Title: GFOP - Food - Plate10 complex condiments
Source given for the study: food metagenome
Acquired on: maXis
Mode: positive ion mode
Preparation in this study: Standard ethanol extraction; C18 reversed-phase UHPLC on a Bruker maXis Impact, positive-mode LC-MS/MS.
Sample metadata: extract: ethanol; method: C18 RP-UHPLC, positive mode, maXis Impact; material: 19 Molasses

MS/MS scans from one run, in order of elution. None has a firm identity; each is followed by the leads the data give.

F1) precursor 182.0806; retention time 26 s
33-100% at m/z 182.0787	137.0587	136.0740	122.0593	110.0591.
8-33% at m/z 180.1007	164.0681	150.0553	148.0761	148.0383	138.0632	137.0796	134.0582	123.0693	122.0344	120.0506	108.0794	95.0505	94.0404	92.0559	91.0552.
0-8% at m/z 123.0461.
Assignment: Ion C9H12NO3+, likely [M+H]+ of C9H11NO3; structure open. Estimated probability 0.82.
Peak formulas, by exact mass: 108.0794: C7H10N+ (loss of C2H2O3); 110.0591: C6H8NO+ (loss of C3H4O2); 122.0344: C7H6O2+•; 122.0593: C7H8NO+ (loss of C2H4O2); 134.0582: C8H8NO+ (loss of CH4O2); 136.0740: C8H10NO+ (loss of CH2O2); 137.0587: C8H9O2+ (loss of CH3NO); 148.0383: C8H6NO2+ (loss of CH6O); 150.0553: C8H8NO2+ (loss of CH4O); 182.0787: precursor

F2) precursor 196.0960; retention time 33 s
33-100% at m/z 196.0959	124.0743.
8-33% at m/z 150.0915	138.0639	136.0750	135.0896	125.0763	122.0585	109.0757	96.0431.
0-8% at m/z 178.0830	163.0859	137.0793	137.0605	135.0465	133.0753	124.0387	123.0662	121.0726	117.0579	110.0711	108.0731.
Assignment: Ion formula probably C10H14NO3+. Estimated probability 0.88.
Peak formulas, by exact mass: 96.0431: C5H6NO+; 122.0585: C7H8NO+ (loss of C3H6O2); 124.0387: C6H6NO2+ (loss of C4H8O); 124.0743: C7H10NO+ (loss of C3H4O2); 136.0750: C8H10NO+ (loss of C2H4O2); 150.0915: C9H12NO+ (loss of CH2O2); 196.0959: precursor

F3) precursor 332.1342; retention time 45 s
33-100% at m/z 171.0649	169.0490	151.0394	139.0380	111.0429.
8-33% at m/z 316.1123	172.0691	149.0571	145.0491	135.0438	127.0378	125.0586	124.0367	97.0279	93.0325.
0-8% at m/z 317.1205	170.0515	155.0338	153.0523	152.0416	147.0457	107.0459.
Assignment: Ion formula probably C14H22NO8+. This scan alone may not settle the call. Estimated probability 0.78.
Peak formulas, by exact mass: 93.0325: C6H5O+; 97.0279: C5H5O2+; 111.0429: C6H7O2+; 125.0586: C7H9O2+; 127.0378: C6H7O3+; 135.0438: C8H7O2+; 139.0380: C7H7O3+; 145.0491: C6H9O4+; 155.0338: C7H7O4+; 169.0490: C8H9O4+; 171.0649: C8H11O4+

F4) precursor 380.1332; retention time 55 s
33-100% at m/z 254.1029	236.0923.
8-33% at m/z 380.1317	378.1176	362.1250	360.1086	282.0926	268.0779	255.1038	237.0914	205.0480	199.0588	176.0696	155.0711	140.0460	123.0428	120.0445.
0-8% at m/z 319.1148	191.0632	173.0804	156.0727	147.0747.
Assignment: Ion formula probably C18H22NO8+.

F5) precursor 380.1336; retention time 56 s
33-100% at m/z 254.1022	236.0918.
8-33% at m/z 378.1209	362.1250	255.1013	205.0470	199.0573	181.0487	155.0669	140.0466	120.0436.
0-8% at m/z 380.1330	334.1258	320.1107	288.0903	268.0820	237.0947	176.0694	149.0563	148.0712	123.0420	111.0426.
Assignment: Ion formula probably C18H22NO8+. Estimated probability 0.74.
Peak formulas, by exact mass: 111.0426: C6H7O2+; 120.0436: C7H6NO+; 140.0466: C7H8O3+•; 176.0694: C10H10NO2+; 181.0487: C9H9O4+; 205.0470: C11H9O4+; 236.0918: C12H14NO4+; 254.1022: C12H16NO5+; 255.1013: C16H15O3+; 268.0820: C12H14NO6+; 380.1330: precursor

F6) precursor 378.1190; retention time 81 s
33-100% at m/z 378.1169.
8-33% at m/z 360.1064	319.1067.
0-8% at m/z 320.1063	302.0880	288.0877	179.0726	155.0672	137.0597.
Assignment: [M+H]+ of C18H19NO8; best candidate, uncertain: COc1ccc(CCC(=NO)c2c(O)cc(OCC(=O)O)cc2O)cc1O. This scan alone may not settle the call. Estimated probability 0.54.
Peak formulas, by exact mass: 137.0597: C8H9O2+; 179.0726: C13H9N+•; 360.1064: C18H18NO7+ (loss of H2O); 378.1169: precursor
Chance of each structure for C18H19NO8 [M+H]+: 54% COc1ccc(CCC(=NO)c2c(O)cc(OCC(=O)O)cc2O)cc1O; 46% none of these

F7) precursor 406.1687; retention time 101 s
33-100% at m/z 227.0885	181.0852	167.0701.
8-33% at m/z 209.0819	207.1014	182.0890	178.0566	177.0554	176.0808	168.0731	149.0593	137.0574	85.0271.
0-8% at m/z 404.1799	228.0932	193.0837	191.0702	169.0788	152.0700	127.0389.
Assignment: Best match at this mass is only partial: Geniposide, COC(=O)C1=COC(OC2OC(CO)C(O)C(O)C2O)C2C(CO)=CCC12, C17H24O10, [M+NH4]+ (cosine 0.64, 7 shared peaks). No formula scored well.

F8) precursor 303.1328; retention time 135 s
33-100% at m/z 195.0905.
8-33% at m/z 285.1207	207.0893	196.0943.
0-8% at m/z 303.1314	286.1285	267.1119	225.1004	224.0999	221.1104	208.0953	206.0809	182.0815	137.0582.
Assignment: [M+H]+ of C16H18N2O4; best candidate, uncertain: Aspergillspin B, OCC(O)C(O)CC(O)c1nccc2c1[nH]c1ccccc12. Class: Harmala alkaloids. Estimated probability 0.63.
Peak formulas, by exact mass: 137.0582: C8H9O2+; 182.0815: C9H12NO3+; 195.0905: C13H11N2+; 207.0893: C14H11N2+ (loss of C2H8O4); 285.1207: C16H17N2O3+ (loss of H2O); 303.1314: precursor
Chance of each structure for C16H18N2O4 [M+H]+: 63% Aspergillspin B, OCC(O)C(O)CC(O)c1nccc2c1[nH]c1ccccc12; 37% none of these

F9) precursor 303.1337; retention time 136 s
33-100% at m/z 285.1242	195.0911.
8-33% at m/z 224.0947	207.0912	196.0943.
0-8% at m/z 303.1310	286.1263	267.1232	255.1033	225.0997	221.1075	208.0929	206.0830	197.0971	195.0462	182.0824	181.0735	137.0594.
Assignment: [M+H]+ of C16H18N2O4; best candidate, uncertain: Aspergillspin B, OCC(O)C(O)CC(O)c1nccc2c1[nH]c1ccccc12. Estimated probability 0.63.
Peak formulas, by exact mass: 195.0911: C13H11N2+; 207.0912: C14H11N2+ (loss of C2H8O4); 225.0997: C14H13N2O+ (loss of C2H6O3); 303.1310: precursor
Chance of each structure for C16H18N2O4 [M+H]+: 63% Aspergillspin B, OCC(O)C(O)CC(O)c1nccc2c1[nH]c1ccccc12; 37% none of these

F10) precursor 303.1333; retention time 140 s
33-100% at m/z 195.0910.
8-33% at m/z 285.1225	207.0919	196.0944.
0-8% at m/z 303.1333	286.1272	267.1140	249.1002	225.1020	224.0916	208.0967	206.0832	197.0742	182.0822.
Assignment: [M+H]+ of C16H18N2O4; best candidate, uncertain: Aspergillspin B, OCC(O)C(O)CC(O)c1nccc2c1[nH]c1ccccc12. Class: Harmala alkaloids. Estimated probability 0.63.
Peak formulas, by exact mass: 195.0910: C13H11N2+; 207.0919: C14H11N2+ (loss of C2H8O4); 249.1002: C16H13N2O+ (loss of 3 H2O); 285.1225: C16H17N2O3+ (loss of H2O); 303.1333: precursor
Chance of each structure for C16H18N2O4 [M+H]+: 63% Aspergillspin B, OCC(O)C(O)CC(O)c1nccc2c1[nH]c1ccccc12; 37% none of these

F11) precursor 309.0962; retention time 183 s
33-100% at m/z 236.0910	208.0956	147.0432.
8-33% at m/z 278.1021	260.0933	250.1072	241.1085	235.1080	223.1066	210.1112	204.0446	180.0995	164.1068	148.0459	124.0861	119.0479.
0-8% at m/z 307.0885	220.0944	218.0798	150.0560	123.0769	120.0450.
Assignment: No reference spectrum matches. No formula scored well. Mass differences fit C6H10O5 to 147.0432.

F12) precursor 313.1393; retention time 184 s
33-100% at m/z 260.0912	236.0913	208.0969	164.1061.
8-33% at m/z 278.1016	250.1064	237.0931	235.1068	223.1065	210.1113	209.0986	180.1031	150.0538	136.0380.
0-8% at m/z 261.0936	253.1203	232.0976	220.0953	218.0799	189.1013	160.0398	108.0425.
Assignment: Ion C14H21N2O6+, likely [M+H]+ of C14H20N2O6; structure open. Estimated probability 0.75.
Peak formulas, by exact mass: 108.0425: C6H6NO+; 136.0380: C7H6NO2+; 150.0538: C8H8NO2+; 164.1061: C10H14NO+; 189.1013: C11H13N2O+; 208.0969: C11H14NO3+; 210.1113: C11H16NO3+; 218.0799: C12H12NO3+ (loss of C2H9NO3); 220.0953: C12H14NO3+ (loss of C2H7NO3); 223.1065: C11H15N2O3+ (loss of C3H6O3); 235.1068: C12H15N2O3+ (loss of C2H6O3); 236.0913: C12H14NO4+ (loss of C2H7NO2); 250.1064: C13H16NO4+ (loss of CH5NO2); 260.0912: C14H14NO4+ (loss of 2 H2O + NH3); 278.1016: C14H16NO5+ (loss of H2O + NH3)

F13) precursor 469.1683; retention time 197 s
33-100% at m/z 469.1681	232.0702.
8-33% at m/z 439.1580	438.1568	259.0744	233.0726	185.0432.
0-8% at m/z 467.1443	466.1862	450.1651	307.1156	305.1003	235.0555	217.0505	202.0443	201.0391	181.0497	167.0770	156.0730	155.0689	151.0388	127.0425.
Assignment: Ion C22H29O11+, likely [M+H]+ of C22H28O11; structure open. This scan alone may not settle the call. Estimated probability 0.78.
Peak formulas, by exact mass: 151.0388: C8H7O3+; 155.0689: C8H11O3+; 181.0497: C9H9O4+; 185.0432: C8H9O5+; 201.0391: C8H9O6+; 232.0702: C13H12O4+•; 305.1003: C16H17O6+; 307.1156: C16H19O6+; 439.1580: C21H27O10+ (loss of CH2O); 469.1681: precursor
Chance of each structure for C22H28O11 [M+H]+: 10% COc1cc(C(=O)C(CO)Oc2c(OC)cc(C(O)C(O)CO)cc2OC)cc(OC)c1O (in silico); 90% none of these

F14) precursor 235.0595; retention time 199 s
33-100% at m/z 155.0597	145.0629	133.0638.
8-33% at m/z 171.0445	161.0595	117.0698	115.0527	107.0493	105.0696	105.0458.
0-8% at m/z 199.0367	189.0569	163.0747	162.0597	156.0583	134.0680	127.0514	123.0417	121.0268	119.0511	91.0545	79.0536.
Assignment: Ion C12H11O5+, likely [M+H]+ of C12H10O5; structure open. Estimated probability 0.83.
Peak formulas, by exact mass: 79.0536: C6H7+; 91.0545: C7H7+; 105.0696: C8H9+; 107.0493: C7H7O+; 115.0527: C9H7+; 117.0698: C9H9+; 121.0268: C7H5O2+; 133.0638: C9H9O+; 145.0629: C10H9O+ (loss of C2H2O4); 161.0595: C10H9O2+ (loss of C2H2O3); 163.0747: C10H11O2+ (loss of C2O3); 199.0367: C12H7O3+ (loss of 2 H2O)

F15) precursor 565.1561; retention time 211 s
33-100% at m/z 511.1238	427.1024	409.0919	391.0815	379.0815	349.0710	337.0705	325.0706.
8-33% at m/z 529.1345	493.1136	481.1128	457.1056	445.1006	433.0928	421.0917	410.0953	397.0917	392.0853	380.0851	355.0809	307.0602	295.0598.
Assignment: The ion is C26H29O14+. Estimated probability 1.00.
Peak formulas, by exact mass: 295.0598: C17H11O5+; 307.0602: C18H11O5+; 325.0706: C18H13O6+; 337.0705: C19H13O6+; 355.0809: C19H15O7+; 397.0917: C21H17O8+; 421.0917: C23H17O8+; 433.0928: C17H21O13+; 481.1128: C25H21O10+ (loss of CH8O4); 493.1136: C26H21O10+ (loss of H8O4); 511.1238: C26H23O11+ (loss of 3 H2O); 529.1345: C26H25O12+ (loss of 2 H2O)
